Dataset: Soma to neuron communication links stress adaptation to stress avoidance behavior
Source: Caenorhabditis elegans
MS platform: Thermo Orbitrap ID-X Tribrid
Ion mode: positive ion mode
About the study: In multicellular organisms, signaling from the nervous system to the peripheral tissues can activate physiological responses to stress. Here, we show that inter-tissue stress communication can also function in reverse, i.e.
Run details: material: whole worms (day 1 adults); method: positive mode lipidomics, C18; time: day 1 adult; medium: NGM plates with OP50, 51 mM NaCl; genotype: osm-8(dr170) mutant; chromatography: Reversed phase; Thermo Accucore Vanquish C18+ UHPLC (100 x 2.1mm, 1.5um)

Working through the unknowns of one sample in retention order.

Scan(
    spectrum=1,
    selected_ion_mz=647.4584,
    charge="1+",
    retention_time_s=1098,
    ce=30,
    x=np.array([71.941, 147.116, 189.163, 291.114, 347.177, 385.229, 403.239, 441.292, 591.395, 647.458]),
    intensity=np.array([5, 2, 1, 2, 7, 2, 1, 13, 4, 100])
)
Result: [M+H]+ of C42H63O3P; best candidate, uncertain: Irgafos 168, CC(C)(C)c1ccc(OP(Oc2ccc(C(C)(C)C)cc2C(C)(C)C)Oc2ccc(C(C)(C)C)cc2C(C)(C)C)c(C(C)(C)C)c1. Likely class: Benzene and substituted derivatives. (p = 0.60).
Peaks:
- 647.458 precursor
- 591.395 C38H56O3P+ (C4H8 lost)
- 403.239 C24H36O3P+
- 347.177 C20H28O3P+
- 291.114 C16H20O3P+
- 189.163 C14H21+
- 147.116 C11H15+
Candidates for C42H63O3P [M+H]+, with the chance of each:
- Irgafos 168, CC(C)(C)c1ccc(OP(Oc2ccc(C(C)(C)C)cc2C(C)(C)C)Oc2ccc(C(C)(C)C)cc2C(C)(C)C)c(C(C)(C)C)c1: 0.60
- tris(3,5-ditert-butylphenyl) phosphite, CC(C)(C)c1cc(OP(Oc2cc(C(C)(C)C)cc(C(C)(C)C)c2)Oc2cc(C(C)(C)C)cc(C(C)(C)C)c2)cc(C(C)(C)C)c1: 0.04
- none of these: 0.36

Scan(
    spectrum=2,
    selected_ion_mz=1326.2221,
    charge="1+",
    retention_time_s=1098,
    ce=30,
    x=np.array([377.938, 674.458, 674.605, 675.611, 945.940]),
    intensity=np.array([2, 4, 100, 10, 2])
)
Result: The ion is C82H162N2NaO8+. This ion alone may not settle the call. Some main peaks are unassigned, so the spectrum may be mixed.

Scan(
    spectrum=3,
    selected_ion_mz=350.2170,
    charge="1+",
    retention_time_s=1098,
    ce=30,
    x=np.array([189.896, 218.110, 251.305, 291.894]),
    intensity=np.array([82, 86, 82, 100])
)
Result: The ion is C16H32NO7+. A better scan would help confirm this. Some main peaks are unassigned, so the spectrum may be mixed.
